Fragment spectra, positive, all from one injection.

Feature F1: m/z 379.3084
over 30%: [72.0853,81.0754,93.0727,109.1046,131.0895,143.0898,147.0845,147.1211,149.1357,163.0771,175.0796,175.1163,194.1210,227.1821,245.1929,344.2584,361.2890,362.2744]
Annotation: Unknown. It comes off at 5.0 min.

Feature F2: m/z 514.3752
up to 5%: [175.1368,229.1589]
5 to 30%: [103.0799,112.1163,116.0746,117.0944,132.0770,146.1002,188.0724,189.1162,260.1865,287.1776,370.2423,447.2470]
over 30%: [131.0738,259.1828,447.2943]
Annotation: Tentative composition C28H52NO7+. It comes off at 5.2 min.

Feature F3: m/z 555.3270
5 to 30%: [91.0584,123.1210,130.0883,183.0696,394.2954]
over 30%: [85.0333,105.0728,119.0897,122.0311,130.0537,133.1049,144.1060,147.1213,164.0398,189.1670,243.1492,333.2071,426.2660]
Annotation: Not annotated. It comes off at 5.3 min.

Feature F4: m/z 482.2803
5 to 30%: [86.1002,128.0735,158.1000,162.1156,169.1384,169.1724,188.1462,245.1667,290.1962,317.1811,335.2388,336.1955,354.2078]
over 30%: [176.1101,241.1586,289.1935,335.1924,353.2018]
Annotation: No annotation. It comes off at 5.3 min.

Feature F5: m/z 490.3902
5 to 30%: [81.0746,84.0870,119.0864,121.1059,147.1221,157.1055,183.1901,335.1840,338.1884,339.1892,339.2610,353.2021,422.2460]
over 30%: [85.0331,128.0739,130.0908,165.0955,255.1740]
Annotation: Tentative composition C30H52NO4+. It comes off at 5.3 min.

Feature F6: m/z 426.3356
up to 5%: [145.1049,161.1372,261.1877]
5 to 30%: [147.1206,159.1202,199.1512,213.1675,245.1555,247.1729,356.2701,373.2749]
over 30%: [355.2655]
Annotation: Ranked ion formulas (unconfirmed): C28H44NO2+ 0.11. It comes off at 5.4 min.

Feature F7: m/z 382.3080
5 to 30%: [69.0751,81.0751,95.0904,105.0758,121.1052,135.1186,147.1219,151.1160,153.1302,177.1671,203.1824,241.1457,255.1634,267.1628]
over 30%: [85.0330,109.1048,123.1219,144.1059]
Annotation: No confident match or formula. It comes off at 5.8 min.

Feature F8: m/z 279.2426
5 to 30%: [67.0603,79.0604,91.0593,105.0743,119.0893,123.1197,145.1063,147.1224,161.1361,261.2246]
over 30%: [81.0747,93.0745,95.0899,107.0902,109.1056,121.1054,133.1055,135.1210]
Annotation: No confident match or formula. It comes off at 5.8 min.

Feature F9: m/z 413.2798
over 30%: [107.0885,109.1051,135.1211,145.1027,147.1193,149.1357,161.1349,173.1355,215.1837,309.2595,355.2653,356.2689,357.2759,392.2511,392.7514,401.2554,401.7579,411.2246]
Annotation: Not annotated. It comes off at 5.9 min.

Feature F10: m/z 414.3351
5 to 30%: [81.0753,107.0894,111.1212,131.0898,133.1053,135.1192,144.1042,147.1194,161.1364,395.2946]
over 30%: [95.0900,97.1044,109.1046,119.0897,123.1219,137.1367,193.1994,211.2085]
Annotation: No annotation. It comes off at 6.1 min.

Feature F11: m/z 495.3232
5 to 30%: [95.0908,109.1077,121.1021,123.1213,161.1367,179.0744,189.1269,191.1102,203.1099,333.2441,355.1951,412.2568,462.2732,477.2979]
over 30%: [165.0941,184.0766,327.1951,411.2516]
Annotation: Tentative composition C23H48N2O7P+. Another ion of the same compound would help confirm this. (p = 0.65). It comes off at 6.4 min.

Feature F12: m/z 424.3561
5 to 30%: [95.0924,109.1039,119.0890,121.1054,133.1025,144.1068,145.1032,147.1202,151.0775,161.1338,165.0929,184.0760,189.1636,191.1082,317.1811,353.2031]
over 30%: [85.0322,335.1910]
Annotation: No confident match or formula. It comes off at 6.7 min.

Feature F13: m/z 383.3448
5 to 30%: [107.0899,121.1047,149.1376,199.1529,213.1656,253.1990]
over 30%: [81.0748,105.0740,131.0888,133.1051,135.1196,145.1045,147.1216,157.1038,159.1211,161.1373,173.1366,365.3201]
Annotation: Tentative composition C26H43N2+. This spectrum alone may not be enough to confirm it. Some main peaks are unassigned, so the spectrum may be mixed. It comes off at 6.7 min.

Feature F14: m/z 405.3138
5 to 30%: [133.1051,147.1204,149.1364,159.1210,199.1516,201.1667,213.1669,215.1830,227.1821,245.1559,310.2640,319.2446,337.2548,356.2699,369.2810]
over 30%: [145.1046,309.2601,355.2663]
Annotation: Tentative composition C27H42NaO+. Another ion of the same compound would help confirm this. Some main peaks are unassigned, so the spectrum may be mixed. It comes off at 6.8 min.

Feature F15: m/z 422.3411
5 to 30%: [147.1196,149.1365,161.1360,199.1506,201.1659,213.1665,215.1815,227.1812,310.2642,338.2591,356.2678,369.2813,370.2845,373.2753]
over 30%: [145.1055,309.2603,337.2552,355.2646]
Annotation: Ranked ion formulas (unconfirmed): C24H44N3O3+ 0.13. It comes off at 6.8 min.

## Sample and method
Organism or sample type: Mus musculus
Mass spectrometer: impact
Material: feces
Time: day 3 post-infection
Extract: 50% methanol
Infection phase: post
Treatment: Trypanosoma cruzi infection (CL+Luc)
Health: Chagas disease (infected)
Method: LC-MS C18 positive ESI, maXis Impact
Latitude and longitude as deposited: 32.84 N, 117.26 W
MassIVE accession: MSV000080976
